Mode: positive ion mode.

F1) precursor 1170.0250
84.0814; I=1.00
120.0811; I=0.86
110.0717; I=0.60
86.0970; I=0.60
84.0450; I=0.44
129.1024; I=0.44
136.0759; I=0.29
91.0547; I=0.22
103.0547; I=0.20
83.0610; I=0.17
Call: Low-mass fragments fit 120.0811 C8H10N+, 110.0717 C5H8N3+, 103.0547 C8H7+, 91.0547 C7H7+, 86.0970 C5H12N+, 84.0814 C5H10N+, 84.0450 C4H6NO+, 83.0610 C4H7N2+. It comes off at 2.5 min.

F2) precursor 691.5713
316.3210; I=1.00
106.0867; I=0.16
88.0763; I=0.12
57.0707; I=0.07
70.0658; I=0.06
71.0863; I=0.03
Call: Low-mass fragments fit 106.0867 C4H12NO2+, 88.0763 C4H10NO+, 70.0658 C4H8N+, 57.0707 C4H9+. Candidate ion formulas, none certain: C38H80N2O6P+ 0.22. It comes off at 2.8 min.

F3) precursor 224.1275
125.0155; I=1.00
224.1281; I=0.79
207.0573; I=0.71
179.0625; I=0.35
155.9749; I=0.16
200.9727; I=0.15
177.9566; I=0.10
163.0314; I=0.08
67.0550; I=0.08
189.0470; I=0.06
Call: Best ion formula, uncertain: C12H18NO3+. This ion alone may not settle the call. Some main peaks are unassigned, so the spectrum may be mixed. It comes off at 2.5 min.

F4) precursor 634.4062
184.0737; I=1.00 "C5H15NO4P+"
86.0970; I=0.31 "C5H12N+"
125.0001; I=0.20 "C2H6O4P+"
634.4080; I=0.09 "C32H61NO9P+ precursor"
89.0603; I=0.06
60.0816; I=0.06 "C3H10N+"
133.0862; I=0.04
98.9847; I=0.03
71.0737; I=0.03
71.0862; I=0.03
Call: A weak lead: PC 24:2;O, C32H60NO9P, [M+H]+. It comes off at 3.1 min.

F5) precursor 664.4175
184.0735; I=1.00 "C5H15NO4P+"
86.0970; I=0.30 "C5H12N+"
125.0000; I=0.20 "C2H6O4P+"
664.4161; I=0.06 "C33H63NO10P+ precursor"
60.0816; I=0.06 "C3H10N+"
71.0736; I=0.03
104.1075; I=0.03
98.9846; I=0.03
Call: Best ion formula, uncertain: C33H63NO10P+. It comes off at 3.1 min.

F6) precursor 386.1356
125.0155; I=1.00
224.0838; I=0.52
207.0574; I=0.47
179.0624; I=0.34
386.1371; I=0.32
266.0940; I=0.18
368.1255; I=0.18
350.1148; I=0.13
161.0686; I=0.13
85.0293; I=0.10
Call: Mass differences fit C6H10O5 to 224.0838. Low-mass fragments fit 85.0293 C4H5O2+. It comes off at 2.4 min.

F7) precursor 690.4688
184.0736; I=1.00 "C5H15NO4P+"
86.0970; I=0.30 "C5H12N+"
125.0001; I=0.20 "C2H6O4P+"
505.3889; I=0.06 "C31H53O5+"
60.0816; I=0.05 "C3H10N+"
690.4695; I=0.05 "C36H69NO9P+ precursor"
98.9846; I=0.03
71.0737; I=0.03
104.1074; I=0.03
81.0341; I=0.02
Call: Best ion formula, uncertain: C36H69NO9P+. This ion alone may not settle the call. It comes off at 3.2 min.

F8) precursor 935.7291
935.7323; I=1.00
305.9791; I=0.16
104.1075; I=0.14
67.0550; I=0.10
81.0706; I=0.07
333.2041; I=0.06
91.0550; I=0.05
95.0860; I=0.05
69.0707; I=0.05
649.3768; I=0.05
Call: Best ion formula, uncertain: C57H100NaO8+. It comes off at 4.3 min.

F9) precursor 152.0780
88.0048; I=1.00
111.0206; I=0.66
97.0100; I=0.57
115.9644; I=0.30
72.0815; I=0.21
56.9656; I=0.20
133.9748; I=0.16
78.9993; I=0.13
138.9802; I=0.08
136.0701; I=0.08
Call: No annotation. It comes off at 2.6 min.

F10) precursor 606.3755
184.0736; I=1.00 "C5H15NO4P+"
86.0970; I=0.37 "C5H12N+"
125.0001; I=0.22 "C2H6O4P+"
606.3768; I=0.12 "C30H57NO9P+ precursor"
60.0816; I=0.06 "C3H10N+"
71.0736; I=0.04
98.9846; I=0.03
104.1074; I=0.03
Call: A weak lead: PC 22:2;O, C30H56NO9P, [M+H]+. It comes off at 3.0 min.

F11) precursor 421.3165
376.2595; I=1.00 "C21H34N3O3+ (C2H7N lost)"
57.0707; I=0.16 "C4H9+"
421.3175; I=0.10 "C23H41N4O3+ precursor"
302.1863; I=0.08
209.1286; I=0.06 "C11H17N2O2+"
155.0106; I=0.05
293.1857; I=0.04
275.1758; I=0.04 "C16H23N2O2+"
292.2021; I=0.04
98.9847; I=0.02
Call: Best ion formula, uncertain: C23H41N4O3+. It comes off at 2.8 min.

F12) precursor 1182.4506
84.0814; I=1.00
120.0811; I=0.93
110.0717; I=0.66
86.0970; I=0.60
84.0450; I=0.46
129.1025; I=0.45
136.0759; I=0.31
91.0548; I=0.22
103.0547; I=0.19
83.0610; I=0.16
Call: Low-mass fragments fit 120.0811 C8H10N+, 110.0717 C5H8N3+, 103.0547 C8H7+, 91.0548 C7H7+, 86.0970 C5H12N+, 84.0814 C5H10N+, 84.0450 C4H6NO+, 83.0610 C4H7N2+. It comes off at 2.5 min.

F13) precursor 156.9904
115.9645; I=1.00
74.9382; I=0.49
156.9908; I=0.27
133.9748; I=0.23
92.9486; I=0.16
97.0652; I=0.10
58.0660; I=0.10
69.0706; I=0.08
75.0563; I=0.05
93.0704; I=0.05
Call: Likely inorganic or metal-containing ion. It comes off at 3.8 min.

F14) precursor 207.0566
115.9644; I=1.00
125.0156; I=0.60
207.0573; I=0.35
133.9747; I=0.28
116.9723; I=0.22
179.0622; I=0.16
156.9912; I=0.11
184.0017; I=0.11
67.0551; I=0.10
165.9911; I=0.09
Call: The ion is C12H12ClO+. A better scan would help confirm this. Some main peaks are unassigned, so the spectrum may be mixed. It comes off at 2.5 min.

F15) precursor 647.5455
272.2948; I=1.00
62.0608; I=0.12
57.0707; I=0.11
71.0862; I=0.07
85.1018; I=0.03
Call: Low-mass fragments fit 71.0862 C5H11+, 62.0608 C2H8NO+, 57.0707 C4H9+. It comes off at 2.8 min.

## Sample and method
Organism: Mus musculus
MS platform: Q Exactive Plus
Run details: extract: methanol-water then dichloromethane-methanol; material: plasma; health: influenza; latitude and longitude as deposited: 35.19 N, 97.44 W; treatment: influenza A virus infection; method: C8 reverse phase, positive polarity, ddMS2, Q Exactive Plus
Project: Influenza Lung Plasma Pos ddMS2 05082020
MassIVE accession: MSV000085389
